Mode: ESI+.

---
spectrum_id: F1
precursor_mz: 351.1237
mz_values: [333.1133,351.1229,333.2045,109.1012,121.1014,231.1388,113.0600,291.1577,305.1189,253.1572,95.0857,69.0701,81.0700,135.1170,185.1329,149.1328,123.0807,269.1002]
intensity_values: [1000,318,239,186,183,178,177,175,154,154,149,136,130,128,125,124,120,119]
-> Ion formula probably C21H19O5+. Estimated probability 0.83. tR 17.7 min.

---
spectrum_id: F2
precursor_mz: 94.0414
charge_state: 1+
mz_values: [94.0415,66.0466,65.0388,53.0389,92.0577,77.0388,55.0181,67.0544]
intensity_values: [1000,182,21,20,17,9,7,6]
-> Mass differences fit CO to 66.0466. Fragments with one fitting formula: 65.0388 C5H5+, 53.0389 C4H5+. tR 17.7 min.

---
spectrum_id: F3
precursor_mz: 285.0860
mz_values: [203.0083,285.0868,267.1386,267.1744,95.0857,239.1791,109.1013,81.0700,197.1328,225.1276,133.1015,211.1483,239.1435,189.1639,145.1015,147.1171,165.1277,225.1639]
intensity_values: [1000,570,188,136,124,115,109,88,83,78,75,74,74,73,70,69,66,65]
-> Fragments with one fitting formula: 133.1015 C10H13+, 95.0857 C7H11+, 81.0700 C6H9+. tR 17.8 min.

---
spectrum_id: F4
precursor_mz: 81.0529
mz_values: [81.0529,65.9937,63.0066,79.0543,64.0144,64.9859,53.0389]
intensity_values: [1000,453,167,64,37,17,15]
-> Ion formula probably C5H6N+. The selected precursor is its M+1 isotope peak. tR 17.7 min.

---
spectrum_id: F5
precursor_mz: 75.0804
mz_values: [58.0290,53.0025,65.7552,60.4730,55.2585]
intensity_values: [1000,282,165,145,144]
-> Likely formula C4H10O ([M+H]+, ion C4H11O+). tR 17.7 min.

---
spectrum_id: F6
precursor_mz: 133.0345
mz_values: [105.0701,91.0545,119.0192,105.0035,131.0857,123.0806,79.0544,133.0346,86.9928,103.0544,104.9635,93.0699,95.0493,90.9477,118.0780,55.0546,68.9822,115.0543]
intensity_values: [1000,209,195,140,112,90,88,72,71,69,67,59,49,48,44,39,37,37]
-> Likely magnesium adduct ion: MgC3H9O4+. A better scan would help confirm this. Estimated probability 0.81. tR 17.7 min.

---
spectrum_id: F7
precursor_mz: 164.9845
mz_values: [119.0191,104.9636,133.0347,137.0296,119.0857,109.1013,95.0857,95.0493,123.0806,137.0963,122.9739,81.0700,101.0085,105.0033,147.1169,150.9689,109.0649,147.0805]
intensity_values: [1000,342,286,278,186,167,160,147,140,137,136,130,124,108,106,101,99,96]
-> Mass differences fit C2H2O to 122.9739, C2H4O2 to 104.9636. tR 17.7 min.

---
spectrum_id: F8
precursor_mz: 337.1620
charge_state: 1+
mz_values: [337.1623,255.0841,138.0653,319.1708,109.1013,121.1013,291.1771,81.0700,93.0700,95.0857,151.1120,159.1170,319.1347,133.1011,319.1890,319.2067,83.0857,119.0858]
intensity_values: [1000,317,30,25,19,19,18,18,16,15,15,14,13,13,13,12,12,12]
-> Ion formula probably C16H26NaO6+. Estimated probability 0.63. tR 17.7 min.
Ranked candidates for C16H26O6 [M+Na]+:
  0.48 dicyclohexyl (2R,3R)-2,3-dihydroxybutanedioate, O=C(OC1CCCCC1)C(O)C(O)C(=O)OC1CCCCC1
  0.52 not listed

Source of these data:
Mass spectrometer: Q Exactive HF
Preparation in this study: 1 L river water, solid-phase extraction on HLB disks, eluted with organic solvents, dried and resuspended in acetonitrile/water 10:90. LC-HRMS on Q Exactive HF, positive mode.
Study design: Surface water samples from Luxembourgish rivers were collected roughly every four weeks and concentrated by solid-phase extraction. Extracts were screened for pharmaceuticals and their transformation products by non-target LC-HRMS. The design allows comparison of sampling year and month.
Method: LC-HRMS Q Exactive HF, positive mode
Setting: river, Luxembourg monitoring
Extract: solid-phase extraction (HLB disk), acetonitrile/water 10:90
Material: river surface water
Data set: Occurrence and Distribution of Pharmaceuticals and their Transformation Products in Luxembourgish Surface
